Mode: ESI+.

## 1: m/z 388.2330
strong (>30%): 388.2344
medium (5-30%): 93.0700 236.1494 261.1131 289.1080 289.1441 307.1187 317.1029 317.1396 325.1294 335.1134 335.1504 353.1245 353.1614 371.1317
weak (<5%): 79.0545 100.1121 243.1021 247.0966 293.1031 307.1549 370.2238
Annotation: Low-mass fragments fit 100.1121 C6H14N+, 93.0700 C7H9+, 79.0545 C6H7+. Formula: undetermined. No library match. It comes off at 237 s.

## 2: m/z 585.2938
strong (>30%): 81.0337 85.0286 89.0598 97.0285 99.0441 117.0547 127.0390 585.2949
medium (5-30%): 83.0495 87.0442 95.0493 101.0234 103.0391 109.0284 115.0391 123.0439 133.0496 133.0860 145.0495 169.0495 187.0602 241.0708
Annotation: Low-mass fragments fit 169.0495 C8H9O4+, 145.0495 C6H9O4+, 133.0860 C6H13O3+, 133.0496 C5H9O4+, 127.0390 C6H7O3+, 123.0439 C7H7O2+, 117.0547 C5H9O3+, 115.0391 C5H7O3+, 109.0284 C6H5O2+, 103.0391 C4H7O3+, 101.0234 C4H5O3+, 99.0441 C5H7O2+, 97.0285 C5H5O2+, 95.0493 C6H7O+, 89.0598 C4H9O2+, 87.0442 C4H7O2+, 85.0286 C4H5O2+, 83.0495 C5H7O+, 81.0337 C5H5O+. Formula: undetermined. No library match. It comes off at 355 s.

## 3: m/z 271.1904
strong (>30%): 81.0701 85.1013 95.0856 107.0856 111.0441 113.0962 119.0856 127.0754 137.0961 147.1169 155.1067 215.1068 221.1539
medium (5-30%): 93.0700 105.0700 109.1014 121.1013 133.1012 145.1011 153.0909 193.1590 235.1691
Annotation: Precursor loses 2 H2O to 235.1691. Ranked ion formulas (unconfirmed): C15H27O4+ (95% of fragment height). If right, neutral C15H26O4, [M+H]+. Assuming C15H27O4+: fragments: 235.1691 C15H23O2+, 221.1539 C14H21O2+, 193.1590 C13H21O+, 155.1067 C9H15O2+, 153.0909 C9H13O2+, 147.1169 C11H15+, 145.1011 C11H13+, 137.0961 C9H13O+, 133.1012 C10H13+, 127.0754 C7H11O2+, 121.1013 C9H13+, 119.0856 C9H11+, 113.0962 C7H13O+, 111.0441 C6H7O2+, 109.1014 C8H13+, 107.0856 C8H11+, 105.0700 C8H9+, 95.0856 C7H11+, 93.0700 C7H9+, 85.1013 C6H13+, 81.0701 C6H9+. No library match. It comes off at 445 s.

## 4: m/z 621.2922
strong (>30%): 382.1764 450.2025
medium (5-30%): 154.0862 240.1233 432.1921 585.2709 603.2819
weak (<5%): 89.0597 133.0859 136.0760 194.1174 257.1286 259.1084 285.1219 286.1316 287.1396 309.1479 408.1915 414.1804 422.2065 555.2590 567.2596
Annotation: Low-mass fragments fit 154.0862 C8H12NO2+. Ranked ion formulas (unconfirmed): C33H41N4O8+ (97% of fragment height). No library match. It comes off at 441 s.

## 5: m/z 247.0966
strong (>30%): 214.0625 [C13H10O3+•] 229.0861 [C14H13O3+ (H2O lost)]
medium (5-30%): 124.0870 197.0597 [C13H9O2+ (CH6O2 lost)] 198.0676 [C13H10O2+•] 247.0964 [precursor]
weak (<5%): 105.0698 119.0856 131.0856 133.1011 137.0963 145.1012 157.1015 159.1170 [C12H15+ (C2O4 lost)] 169.0649 [C12H9O+ (C2H6O3 lost)] 173.0961 173.1324 186.0674 187.1111 201.0909 201.1272 229.1231
Annotation: Best ion formula, uncertain: C14H15O4+. The call may need more than this one scan. Estimated probability 0.74. It comes off at 386 s.

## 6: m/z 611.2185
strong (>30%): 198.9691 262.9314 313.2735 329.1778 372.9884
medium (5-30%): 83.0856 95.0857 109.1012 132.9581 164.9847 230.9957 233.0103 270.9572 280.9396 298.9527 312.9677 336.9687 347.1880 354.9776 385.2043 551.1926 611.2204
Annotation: Low-mass fragments fit 109.1012 C8H13+, 95.0857 C7H11+, 83.0856 C6H11+. Formula: undetermined. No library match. It comes off at 789 s.

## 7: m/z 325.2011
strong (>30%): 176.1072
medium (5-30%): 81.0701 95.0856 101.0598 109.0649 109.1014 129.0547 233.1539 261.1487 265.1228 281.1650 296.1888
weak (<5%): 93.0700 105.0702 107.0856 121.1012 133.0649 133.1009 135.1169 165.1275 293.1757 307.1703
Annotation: The ion is C18H29O5+. This scan alone may not settle the call. It comes off at 630 s.

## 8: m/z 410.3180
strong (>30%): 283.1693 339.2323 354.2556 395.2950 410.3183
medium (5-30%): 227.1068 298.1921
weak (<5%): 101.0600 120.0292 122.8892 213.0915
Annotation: Precursor loses C4H8 to 354.2556. Ranked ion formulas (unconfirmed): C24H45NO2P+ (89% of fragment height). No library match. It comes off at 719 s.

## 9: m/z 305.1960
strong (>30%): 81.0337 [C5H5O+] 83.0493 [C5H7O+] 93.0700 [C7H9+] 95.0855 [C7H11+] 101.0597 [C5H9O2+] 141.0546 [C7H9O3+] 145.1012 [C11H13+] 151.1118 [C10H15O+] 159.1169 [C12H15+] 173.1325 [C13H17+] 177.1275 [C12H17O+] 191.1431 [C13H19O+] 219.1380 [C14H19O2+ (CH10O4 lost)] 237.1486 [C14H21O3+ (CH8O3 lost)] 251.1639 [C15H23O3+ (3 H2O lost)] 287.1645
medium (5-30%): 95.0492 [C6H7O+] 107.0854 [C8H11+] 109.1012 [C8H13+] 119.0855 [C9H11+] 133.1012 [C10H13+] 259.1695
Annotation: C15H29O6+; most likely C15H28O6 as [M+H]+. No structure assigned. Estimated probability 0.89. It comes off at 399 s.

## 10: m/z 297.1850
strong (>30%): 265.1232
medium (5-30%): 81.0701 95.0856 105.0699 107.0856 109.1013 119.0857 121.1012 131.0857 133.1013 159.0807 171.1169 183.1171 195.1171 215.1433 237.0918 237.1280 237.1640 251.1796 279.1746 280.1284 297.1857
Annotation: Best ion formula, uncertain: C20H25O2+. Much of the strong signal is not assigned to this ion. It comes off at 633 s.

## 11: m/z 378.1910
strong (>30%): 95.0856 [C7H11+] 187.1118 [C13H15O+] 277.2163 279.1383 [C19H19O2+ (CH9NO4 lost)] 283.1331 [C18H19O3+ (C2H9NO3 lost)] 295.2271 297.1491 [C19H21O3+ (CH7NO3 lost)] 325.1438 [C20H21O4+ (2 H2O + NH3 lost)] 328.2023 343.1542 [C20H23O5+ (H2O + NH3 lost)] 346.2126 361.1643 [C20H25O6+ (NH3 lost)]
medium (5-30%): 81.0701 [C6H9+] 93.0699 [C7H9+] 107.0856 [C8H11+] 121.1012 [C9H13+] 255.1379 [C17H19O2+] 259.1326 [C16H19O3+] 301.1446 [C18H21O4+ (C2H7NO2 lost)] 310.1917 315.1589 [C19H23O4+ (CH5NO2 lost)] 360.2274
Annotation: C20H28NO6+; most likely C20H24O6 as [M+NH4]+. No structure assigned. Estimated probability 0.90. It comes off at 513 s.

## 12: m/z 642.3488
strong (>30%): 91.0542 [C7H7+] 119.0857 [C9H11+] 319.1909 [C19H27O4+]
medium (5-30%): 79.0545 [C6H7+] 81.0701 [C6H9+] 93.0701 [C7H9+] 95.0856 [C7H11+] 97.0649 [C6H9O+] 99.0440 [C5H7O2+] 105.0702 [C8H9+] 107.0858 [C8H11+] 117.0700 [C9H9+] 119.0340 [C4H7O4+] 121.1013 [C9H13+] 131.0855 [C10H11+] 133.1014 [C10H13+] 145.1013 [C11H13+] 157.1012 [C12H13+] 159.1168 [C12H15+] 183.1017 [C10H15O3+] 199.1483 [C15H19+] 427.2488
Annotation: Best ion formula, uncertain: C32H52NO12+. Estimated probability 0.60. It comes off at 538 s.

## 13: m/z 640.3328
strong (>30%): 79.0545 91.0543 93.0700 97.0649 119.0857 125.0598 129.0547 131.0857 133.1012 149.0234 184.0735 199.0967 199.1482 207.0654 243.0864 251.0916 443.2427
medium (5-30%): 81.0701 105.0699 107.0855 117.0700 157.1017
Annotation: Ranked ion formulas (unconfirmed): C32H50NO12+ (100% of fragment height). Assuming C32H50NO12+: peaks explained: 443.2427 C26H35O6+, 251.0916 C13H15O5+, 243.0864 C11H15O6+, 207.0654 C11H11O4+, 199.1482 C15H19+, 199.0967 C10H15O4+, 157.1017 C12H13+, 149.0234 C8H5O3+, 133.1012 C10H13+, 131.0857 C10H11+, 129.0547 C6H9O3+, 125.0598 C7H9O2+, 119.0857 C9H11+, 117.0700 C9H9+, 107.0855 C8H11+, 105.0699 C8H9+, 97.0649 C6H9O+, 93.0700 C7H9+, 91.0543 C7H7+, 81.0701 C6H9+, 79.0545 C6H7+. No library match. It comes off at 561 s.

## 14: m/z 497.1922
strong (>30%): 150.0915 [C9H12NO+]
medium (5-30%): 127.0391 [C6H7O3+] 145.0497 [C6H9O4+] 226.0502 [C13H8NO3+] 240.0657 [C14H10NO3+] 268.0607 [C15H10NO4+] 282.0761 [C16H12NO4+] 300.0867 [C16H14NO5+] 328.0808 [C17H14NO6+] 363.1344 [C21H19N2O4+] 405.1448 [C23H21N2O5+ (C3H8O3 lost)] 447.1551 [C25H23N2O6+ (CH6O2 lost)] 465.1646 [C25H25N2O7+ (CH4O lost)]
weak (<5%): 81.0701 89.0598 93.0699 122.0967 270.0758 288.0865 335.1385 [C20H19N2O3+] 346.0923 437.1708
Annotation: C26H29N2O8+; most likely C26H28N2O8 as [M+H]+. No structure assigned. Estimated probability 0.85. It comes off at 483 s.

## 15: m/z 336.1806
strong (>30%): 93.0699 [C7H9+] 121.0648 [C8H9O+] 149.0963 [C10H13O+] 201.1275 [C14H17O+] 301.1794 319.1909
medium (5-30%): 81.0701 [C6H9+] 107.0856 [C8H11+] 109.0649 [C7H9O+] 121.1012 [C9H13+] 127.0754 [C7H11O2+] 131.0854 [C10H11+] 133.1013 [C10H13+] 167.1068 [C10H15O2+] 171.1168 [C13H15+] 199.1118 [C14H15O+] 217.1587 [C15H21O+] 227.1432 [C16H19O+] 245.1538 [C16H21O2+ (C2H5NO3 lost)] 255.1746 283.1696 319.1540 [C18H23O5+ (NH3 lost)]
Annotation: Best ion formula, uncertain: C18H26NO5+. Estimated probability 0.84. It comes off at 514 s.

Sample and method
Source given for the study: environmental samples
Instrument: Q Exactive
Study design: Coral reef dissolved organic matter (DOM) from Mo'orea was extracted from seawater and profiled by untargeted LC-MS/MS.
Setting: coral reef, Mo'orea
Material: seawater DOM (PPL extract)
Method: Q Exactive LC-MS/MS, PPL extract
Study: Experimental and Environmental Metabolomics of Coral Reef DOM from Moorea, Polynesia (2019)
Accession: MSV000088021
